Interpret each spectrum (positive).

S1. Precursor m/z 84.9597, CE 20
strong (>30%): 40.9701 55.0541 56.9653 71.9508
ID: Reads as inorganic or metal-containing ion. RT = 39 s

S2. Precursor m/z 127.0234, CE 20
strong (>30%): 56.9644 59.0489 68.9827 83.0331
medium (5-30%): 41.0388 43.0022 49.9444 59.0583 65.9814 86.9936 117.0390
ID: Reads as magnesium adduct ion (MgC4H7O3+). This scan alone may not settle the call. RT = 40 s

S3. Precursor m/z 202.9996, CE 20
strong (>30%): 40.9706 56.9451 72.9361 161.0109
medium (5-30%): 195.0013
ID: Reads as inorganic or metal-containing ion. RT = 38 s

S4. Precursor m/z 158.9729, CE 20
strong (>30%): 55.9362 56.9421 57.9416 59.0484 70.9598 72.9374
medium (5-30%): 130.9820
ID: Reads as iron adduct ion (FeC4H7O3+). This scan alone may not settle the call. RT = 38 s

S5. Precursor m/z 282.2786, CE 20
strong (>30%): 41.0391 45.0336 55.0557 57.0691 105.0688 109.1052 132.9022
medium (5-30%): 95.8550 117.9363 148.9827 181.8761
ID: Ion formula probably C18H36NO+. This scan alone may not settle the call. RT = 39 s.
Peak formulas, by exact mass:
- 105.0688 C8H9+
- 57.0691 C4H9+
- 45.0336 C2H5O+
- 41.0391 C3H5+

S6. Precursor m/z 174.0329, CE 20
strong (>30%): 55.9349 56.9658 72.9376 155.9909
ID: Reads as inorganic or metal-containing ion. RT = 39 s

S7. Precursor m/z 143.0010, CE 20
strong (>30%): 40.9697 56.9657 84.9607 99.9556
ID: Reads as inorganic or metal-containing ion. RT = 39 s

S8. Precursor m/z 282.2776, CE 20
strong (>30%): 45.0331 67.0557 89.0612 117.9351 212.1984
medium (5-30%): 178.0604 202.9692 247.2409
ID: Ion formula probably C18H36NO+. This scan alone may not settle the call. Some main peaks are unassigned, so the spectrum may be mixed. RT = 38 s

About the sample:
Organism: Homo sapiens
MS platform: Bruker TIMS tof MS
Material: urine
Extract: FASP residue (concentrate)
This injection: chromatography: Reversed phase; Bruker Intensity Solo 1.8 C18-2 (2.1 × 100 mm 1.8 μm 90 Å)
Data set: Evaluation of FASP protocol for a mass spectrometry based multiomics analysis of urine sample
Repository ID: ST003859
